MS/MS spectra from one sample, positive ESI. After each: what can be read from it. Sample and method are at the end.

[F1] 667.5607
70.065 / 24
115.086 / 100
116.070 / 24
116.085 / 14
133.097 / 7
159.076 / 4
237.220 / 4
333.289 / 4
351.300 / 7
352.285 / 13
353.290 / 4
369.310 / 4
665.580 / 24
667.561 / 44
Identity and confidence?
C39H75N2O6+; most likely C39H74N2O6 as [M+H]+. No structure assigned. Retention time: 21.8 min.
Structure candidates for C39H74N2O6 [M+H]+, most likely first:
CCCCCCC=CCCCCCCCC(O)CC(=O)OC(CCCCCCCCCCCCC)CC(=O)NC(CCCN)C(=O)O (in silico) 11%
something else 89%

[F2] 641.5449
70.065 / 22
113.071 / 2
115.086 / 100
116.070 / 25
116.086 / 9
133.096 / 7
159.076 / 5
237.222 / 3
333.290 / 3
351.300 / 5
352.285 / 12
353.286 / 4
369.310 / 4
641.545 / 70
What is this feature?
C37H73N2O6+; most likely C37H72N2O6 as [M+H]+. No structure assigned. Retention time: 21.9 min.

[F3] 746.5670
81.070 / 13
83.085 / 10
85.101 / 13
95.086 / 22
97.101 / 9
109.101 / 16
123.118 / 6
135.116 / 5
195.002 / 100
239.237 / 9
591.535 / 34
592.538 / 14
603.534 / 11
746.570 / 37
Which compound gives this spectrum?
Ion formula probably C41H81NO8P+. Retention time: 21.7 min.

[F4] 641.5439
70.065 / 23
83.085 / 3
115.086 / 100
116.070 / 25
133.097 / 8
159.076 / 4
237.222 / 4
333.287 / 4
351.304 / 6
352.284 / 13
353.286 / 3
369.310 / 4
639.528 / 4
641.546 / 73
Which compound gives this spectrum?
C37H73N2O6+; most likely C37H72N2O6 as [M+H]+. No structure assigned. Retention time: 21.8 min.

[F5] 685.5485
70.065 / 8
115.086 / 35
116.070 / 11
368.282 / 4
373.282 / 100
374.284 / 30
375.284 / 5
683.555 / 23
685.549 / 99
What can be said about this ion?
C40H74N2NaO5+; most likely C40H74N2O5 as [M+Na]+. No structure assigned. Retention time: 21.8 min.
Structure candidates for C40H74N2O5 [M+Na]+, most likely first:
Cepaciamide A, CCCCCCCCCCCCCC(CC(=O)NC1CCCNC1=O)OC(=O)C(O)CCC1CC1CCCCCCCCCCCC 42%
CCCCCCCCCCCCCC(CC(=O)NC1CCCNC1=O)OC(=O)C(O)CCCCCCCCC1CC1CCCCCC 26%
CCCCCCC=CCC=CCCCCCCCC(=O)OC(CCCCCCCC)CCCCCCC(=O)NC(CCCN)C(=O)O 4%
something else 28%

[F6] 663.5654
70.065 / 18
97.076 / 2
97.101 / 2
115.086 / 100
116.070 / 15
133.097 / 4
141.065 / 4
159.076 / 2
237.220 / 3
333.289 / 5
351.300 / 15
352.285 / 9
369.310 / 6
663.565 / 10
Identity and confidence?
C40H75N2O5+; most likely C40H74N2O5 as [M+H]+. No structure assigned. Retention time: 21.8 min.
Structure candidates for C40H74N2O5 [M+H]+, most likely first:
CCCCCCCC=CCCCCCCCC(=O)OC(C=CCCCCCCCC)CCCCCCC(=O)NC(CCCN)C(=O)O 8%
CCCCCC=CCC=CCCCCCCCC(=O)OC(CCCCCCCC)CCCCCCCC(=O)NC(CCCN)C(=O)O 4%
CCCCCC=CCC=CCCCCCCCCCCCC(=O)OC(CCCCCC)CCCCCC(=O)NC(CCCN)C(=O)O 3%
something else 85%

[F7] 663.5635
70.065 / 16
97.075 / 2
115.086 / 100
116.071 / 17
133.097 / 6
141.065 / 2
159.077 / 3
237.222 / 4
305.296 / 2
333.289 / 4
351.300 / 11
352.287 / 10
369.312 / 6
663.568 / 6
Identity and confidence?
C40H75N2O5+; most likely C40H74N2O5 as [M+H]+. No structure assigned. Retention time: 21.9 min.
Structure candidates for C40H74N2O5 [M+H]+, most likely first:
CCCCCCCC=CCCCCCCCC(=O)OC(C=CCCCCCCCC)CCCCCCC(=O)NC(CCCN)C(=O)O 8%
CCCCCC=CCC=CCCCCCCCC(=O)OC(CCCCCCCC)CCCCCCCC(=O)NC(CCCN)C(=O)O 4%
CCCCCC=CCC=CCCCCCCCCCCCC(=O)OC(CCCCCC)CCCCCC(=O)NC(CCCN)C(=O)O 3%
something else 85%

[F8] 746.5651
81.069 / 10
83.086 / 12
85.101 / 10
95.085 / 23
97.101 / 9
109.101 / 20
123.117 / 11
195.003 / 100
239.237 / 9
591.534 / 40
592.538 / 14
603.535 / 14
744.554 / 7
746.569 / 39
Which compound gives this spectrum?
Ion formula probably C41H81NO8P+. Retention time: 21.8 min.

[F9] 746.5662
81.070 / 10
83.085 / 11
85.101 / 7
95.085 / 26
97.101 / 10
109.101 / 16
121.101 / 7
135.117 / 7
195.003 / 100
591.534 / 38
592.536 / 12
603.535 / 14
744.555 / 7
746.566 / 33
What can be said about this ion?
Ion formula probably C41H81NO8P+. Retention time: 21.9 min.

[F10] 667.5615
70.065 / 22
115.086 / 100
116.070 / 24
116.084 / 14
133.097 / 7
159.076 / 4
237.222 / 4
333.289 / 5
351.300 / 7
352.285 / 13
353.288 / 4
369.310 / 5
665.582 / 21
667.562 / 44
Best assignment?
C39H75N2O6+; most likely C39H74N2O6 as [M+H]+. No structure assigned. Retention time: 21.8 min.
Structure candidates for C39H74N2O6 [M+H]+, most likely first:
CCCCCCC=CCCCCCCCC(O)CC(=O)OC(CCCCCCCCCCCCC)CC(=O)NC(CCCN)C(=O)O (in silico) 11%
something else 89%

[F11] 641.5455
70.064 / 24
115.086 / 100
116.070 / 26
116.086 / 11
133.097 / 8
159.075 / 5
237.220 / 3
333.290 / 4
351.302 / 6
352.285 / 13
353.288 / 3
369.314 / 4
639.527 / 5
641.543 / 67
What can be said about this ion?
C37H73N2O6+; most likely C37H72N2O6 as [M+H]+. No structure assigned. Class: Carboxylic acids and derivatives. Retention time: 21.8 min.

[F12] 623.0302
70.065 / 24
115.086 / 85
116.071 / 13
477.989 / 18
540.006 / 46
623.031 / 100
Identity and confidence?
Small ions: 116.071 C5H10NO2+, 115.086 C5H11N2O+, 70.065 C4H8N+. No formula scored well. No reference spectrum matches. Retention time: 21.9 min.

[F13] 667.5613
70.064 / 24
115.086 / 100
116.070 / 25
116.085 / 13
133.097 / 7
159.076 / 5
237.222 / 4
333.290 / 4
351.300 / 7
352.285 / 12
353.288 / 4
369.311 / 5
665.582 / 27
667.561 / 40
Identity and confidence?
C39H75N2O6+; most likely C39H74N2O6 as [M+H]+. No structure assigned. Retention time: 21.8 min.
Structure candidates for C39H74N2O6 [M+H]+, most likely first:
CCCCCCC=CCCCCCCCC(O)CC(=O)OC(CCCCCCCCCCCCC)CC(=O)NC(CCCN)C(=O)O (in silico) 11%
something else 89%

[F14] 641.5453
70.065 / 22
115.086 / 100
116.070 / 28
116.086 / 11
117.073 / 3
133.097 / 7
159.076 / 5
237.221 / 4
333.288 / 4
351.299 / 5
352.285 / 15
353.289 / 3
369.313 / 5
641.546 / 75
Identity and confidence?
C37H73N2O6+; most likely C37H72N2O6 as [M+H]+. No structure assigned. Retention time: 21.9 min.

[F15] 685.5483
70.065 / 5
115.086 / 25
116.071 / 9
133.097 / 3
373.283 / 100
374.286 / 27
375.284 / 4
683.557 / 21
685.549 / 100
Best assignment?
C40H74N2NaO5+; most likely C40H74N2O5 as [M+Na]+. No structure assigned. Class: Carboxylic acids and derivatives. Retention time: 21.8 min.
Structure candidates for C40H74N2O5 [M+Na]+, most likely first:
Cepaciamide A, CCCCCCCCCCCCCC(CC(=O)NC1CCCNC1=O)OC(=O)C(O)CCC1CC1CCCCCCCCCCCC 42%
CCCCCCCCCCCCCC(CC(=O)NC1CCCNC1=O)OC(=O)C(O)CCCCCCCCC1CC1CCCCCC 26%
CCCCCCC=CCC=CCCCCCCCC(=O)OC(CCCCCCCC)CCCCCCC(=O)NC(CCCN)C(=O)O 4%
something else 28%

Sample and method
Source: Burkholderia cenocepacia
Mass spectrometer: impact II
Method: positive mode, impact II
Extract: ethyl acetate
Genotype: wild type
Strain: J2315
Medium: M9 minimal medium
Title: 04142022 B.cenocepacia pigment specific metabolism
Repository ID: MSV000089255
